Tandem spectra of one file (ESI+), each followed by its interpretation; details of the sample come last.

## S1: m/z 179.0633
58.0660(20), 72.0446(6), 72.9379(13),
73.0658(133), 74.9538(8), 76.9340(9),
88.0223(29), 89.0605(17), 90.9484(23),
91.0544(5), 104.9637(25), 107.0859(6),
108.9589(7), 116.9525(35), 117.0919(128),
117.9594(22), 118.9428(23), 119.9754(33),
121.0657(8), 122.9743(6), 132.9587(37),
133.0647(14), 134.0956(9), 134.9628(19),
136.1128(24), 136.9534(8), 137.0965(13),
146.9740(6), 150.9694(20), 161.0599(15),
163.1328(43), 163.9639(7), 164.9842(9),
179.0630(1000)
Likely inorganic or metal-containing ion. A better scan would help confirm this. Retention time: 8.9 min. Collision energy 30.

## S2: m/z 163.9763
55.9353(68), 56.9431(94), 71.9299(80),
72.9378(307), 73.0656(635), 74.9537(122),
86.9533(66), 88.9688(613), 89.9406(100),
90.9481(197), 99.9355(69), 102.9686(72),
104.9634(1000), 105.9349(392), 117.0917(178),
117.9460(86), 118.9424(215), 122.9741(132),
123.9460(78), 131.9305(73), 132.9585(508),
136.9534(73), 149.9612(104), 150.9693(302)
Likely inorganic or metal-containing ion. Retention time: 8.9 min. Collision energy 30.

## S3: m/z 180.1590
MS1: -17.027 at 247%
73.0657(1000) <C4H9O+>, 84.9604(277), 89.0605(102) <C4H9O2+>,
117.0917(847) <C6H13O2+>, 121.0077(51), 139.0177(60),
163.1325(295)
[M+NH4]+ of C8H18O3; best candidate, uncertain: Diethylene glycol diethyl ether, CCOCCOCCOCC. Class: Organooxygen compounds. This ion alone may not settle the call. Retention time: 8.9 min. Collision energy 30.

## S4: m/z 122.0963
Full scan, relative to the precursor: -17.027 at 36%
53.0394(9) <C4H5+>, 67.0547(9) <C5H7+>, 79.0550(22) <C6H7+>,
80.0503(15) <C5H6N+>, 81.0707(21) <C6H9+>, 86.8797(9),
90.9037(52), 93.0708(8) <C7H9+>, 94.0657(10) <C6H8N+>,
95.0494(15), 105.0338(9), 107.0733(9) <C7H9N+•>,
122.0969(1000) <precursor>
Composition C8H12N+; not identified further. Retention time: 8.9 min. Collision energy 30.

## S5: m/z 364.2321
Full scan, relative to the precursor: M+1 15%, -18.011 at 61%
71.8993(300), 97.0654(818) <C6H9O+>, 99.0444(361) <C5H7O2+>,
101.0603(631) <C5H9O2+>, 115.0753(1000) <C6H11O2+>, 123.0804(489) <C8H11O+>,
125.0595(321) <C7H9O2+>, 136.8805(360), 149.8602(296),
152.0573(885), 321.1543(325), 364.2373(396) <precursor>
Best ion formula, uncertain: C17H34NO7+. This ion alone may not settle the call. Retention time: 8.9 min. Collision energy 30.

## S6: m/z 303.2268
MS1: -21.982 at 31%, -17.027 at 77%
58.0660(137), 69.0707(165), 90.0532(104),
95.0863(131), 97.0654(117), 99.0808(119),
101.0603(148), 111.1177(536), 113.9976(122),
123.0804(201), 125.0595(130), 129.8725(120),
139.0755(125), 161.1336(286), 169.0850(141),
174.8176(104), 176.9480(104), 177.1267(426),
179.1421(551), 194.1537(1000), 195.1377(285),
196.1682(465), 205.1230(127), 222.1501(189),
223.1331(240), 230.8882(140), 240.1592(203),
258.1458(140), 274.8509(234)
Fragments with one fitting formula: 111.1177 C8H15+, 101.0603 C5H9O2+, 99.0808 C6H11O+, 97.0654 C6H9O+, 95.0863 C7H11+, 69.0707 C5H9+, 58.0660 C3H8N+. Retention time: 8.9 min. Collision energy 30.

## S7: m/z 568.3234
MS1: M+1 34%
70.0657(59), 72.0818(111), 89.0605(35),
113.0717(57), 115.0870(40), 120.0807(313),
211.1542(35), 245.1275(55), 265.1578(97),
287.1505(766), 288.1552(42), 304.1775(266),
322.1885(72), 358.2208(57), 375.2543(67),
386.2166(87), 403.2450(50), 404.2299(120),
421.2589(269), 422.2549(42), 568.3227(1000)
Fragments with one fitting formula: 120.0807 C8H10N+, 115.0870 C5H11N2O+, 113.0717 C5H9N2O+, 70.0657 C4H8N+. Possible markers: 120.0807 (phenylalanine immonium). Retention time: 8.9 min. Collision energy 30.

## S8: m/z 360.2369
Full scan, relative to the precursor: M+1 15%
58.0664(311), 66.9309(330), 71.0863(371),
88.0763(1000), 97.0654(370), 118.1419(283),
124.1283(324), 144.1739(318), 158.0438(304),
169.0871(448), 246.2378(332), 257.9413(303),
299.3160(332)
Best ion formula, uncertain: C18H34NO6+. A better scan would help confirm this. Retention time: 8.9 min. Collision energy 30.

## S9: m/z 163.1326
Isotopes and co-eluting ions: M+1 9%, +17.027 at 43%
73.0657(1000) <C4H9O+ from *CCOCC>, 89.0604(123) <C4H9O2+ from *OCCOCC>, 105.9348(66),
117.0916(302) <C6H13O2+>
[M+H]+ of C8H18O3, probably Diethylene glycol diethyl ether, CCOCCOCCOCC. Retention time: 8.9 min. Collision energy 30.
Candidates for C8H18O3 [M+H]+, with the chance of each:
Diethylene glycol diethyl ether, CCOCCOCCOCC 0.75
3,3-diethoxybutan-2-ol, CCOC(C)(OCC)C(C)O 0.03
not listed 0.22

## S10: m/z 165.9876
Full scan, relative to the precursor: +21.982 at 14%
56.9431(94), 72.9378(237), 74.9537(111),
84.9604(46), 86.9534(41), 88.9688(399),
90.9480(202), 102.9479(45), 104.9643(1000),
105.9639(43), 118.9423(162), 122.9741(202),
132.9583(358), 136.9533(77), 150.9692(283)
Likely inorganic or metal-containing ion. Retention time: 8.9 min. Collision energy 30.

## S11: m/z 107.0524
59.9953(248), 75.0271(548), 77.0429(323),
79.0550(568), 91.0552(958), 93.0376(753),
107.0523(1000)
Likely formula C4H10OS ([M+H]+, ion C4H11OS+). Retention time: 8.9 min. Collision energy 30.

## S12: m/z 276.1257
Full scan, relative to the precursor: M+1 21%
50.9015(71), 57.0705(99) <C4H9+>, 58.0660(136) <C3H8N+>,
70.8940(242), 83.0862(88) <C6H11+>, 86.9904(98) <C3H3OS+>,
97.0654(139) <C6H9O+>, 109.1014(177) <C8H13+>, 111.0810(119) <C7H11O+>,
113.0603(125) <C6H9O2+>, 120.0813(84) <C8H10N+>, 121.0998(73),
125.0953(85), 131.0697(72), 132.0113(368) <C4H6NO2S+>,
132.9949(86) <C4H5O3S+>, 135.0804(128) <C9H11O+>, 137.0965(132) <C9H13O+>,
151.0574(75) <C9H11S+>, 153.0904(109), 154.1232(172) <C9H16NO+>,
169.0683(75) <C9H13OS+>, 171.1006(286), 172.1326(236),
177.0731(80) <C11H13S+>, 195.0834(175), 199.0957(114),
212.1102(375) <C11H18NOS+>, 213.1147(133), 224.9012(87),
230.1220(600) <C11H20NO2S+>, 235.1694(116), 258.1134(364),
258.2245(98), 259.1004(226) <C12H19O4S+>, 276.1261(1000) <precursor>
[M+H]+ of C12H21NO4S; best candidate, uncertain: 2-(7-carboxyheptyl)-1,3-thiazolidine-4-carboxylic acid, O=C(O)CCCCCCCC1NC(C(=O)O)CS1. A better scan would help confirm this. Retention time: 8.9 min. Collision energy 30.
Candidates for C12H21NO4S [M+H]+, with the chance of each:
2-(7-carboxyheptyl)-1,3-thiazolidine-4-carboxylic acid, O=C(O)CCCCCCCC1NC(C(=O)O)CS1 0.62
not listed 0.38

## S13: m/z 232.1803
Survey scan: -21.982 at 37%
58.0660(52) <C3H8N+>, 95.0863(34) <C7H11+>, 97.0645(64),
99.0443(27), 108.8543(22), 114.0923(23),
123.1167(28) <C9H15+>, 155.0694(23), 158.0268(32),
169.1205(24), 174.1277(133) <C12H16N+>, 177.1312(60),
179.1062(29), 188.1073(27), 189.1402(122) <C12H17N2+>,
214.1809(54), 232.1814(1000) <precursor>
Best ion formula, uncertain: C14H22N3+. The call may need more than this one scan. Retention time: 8.9 min. Collision energy 30.

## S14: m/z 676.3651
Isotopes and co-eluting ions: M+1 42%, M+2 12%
56.0813(91), 66.9849(100), 70.0662(813) <C4H8N+>,
72.0817(950) <C4H10N+>, 77.9644(101), 86.0970(160) <C5H12N+>,
152.0893(95), 166.0872(138) <C9H12NO2+>, 171.1133(330) <C8H15N2O2+>,
181.0981(1000) <C9H13N2O2+>, 199.1083(857) <C9H15N2O3+>, 201.1227(318),
211.1077(105) <C10H15N2O3+>, 214.1182(922) <C7H14N6O2+•>, 252.1699(124),
265.1537(322), 280.1649(881), 295.1413(178) <C13H19N4O4+>,
298.1750(232), 377.1852(200), 394.2068(399) <C13H28N7O7+>,
407.2218(96), 463.2520(340) <C18H35N6O8+>, 647.4771(114),
666.0074(108)
Best ion formula, uncertain: C32H50N7O9+. The call may need more than this one scan. Retention time: 8.9 min. Collision energy 30.

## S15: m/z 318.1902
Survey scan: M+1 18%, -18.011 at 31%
57.0709(1000) <C4H9+>, 71.0863(903) <C5H11+>, 85.1018(514) <C6H13+>,
97.0654(462) <C6H9O+>, 99.0444(450) <C5H7O2+>, 101.0603(475) <C5H9O2+>,
109.9625(288), 115.0753(824) <C6H11O2+>, 155.0712(365) <C8H11O3+>,
159.1367(306), 262.8752(363), 265.1455(545),
272.8565(307)
Best ion formula, uncertain: C15H28NO6+. Retention time: 8.9 min. Collision energy 30.

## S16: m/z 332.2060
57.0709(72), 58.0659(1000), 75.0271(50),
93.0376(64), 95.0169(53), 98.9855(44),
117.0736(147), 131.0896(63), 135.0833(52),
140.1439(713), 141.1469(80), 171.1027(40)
Ranked ion formulas (unconfirmed): C16H30NO6+, score 0.66; C17H34NOS2+, score 0.09. Assuming C16H30NO6+: peaks explained: 171.1027 C9H15O3+, 57.0709 C4H9+. The spectrum may be mixed. Retention time: 8.9 min. Collision energy 30.

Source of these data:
Source: Homo sapiens
Acquired on: Agilent 6545 QTOF
Material: breast cancer cells
Strain: MDA-MB-231
Genotype: control (empty vector)
Extract: 80% methanol
Run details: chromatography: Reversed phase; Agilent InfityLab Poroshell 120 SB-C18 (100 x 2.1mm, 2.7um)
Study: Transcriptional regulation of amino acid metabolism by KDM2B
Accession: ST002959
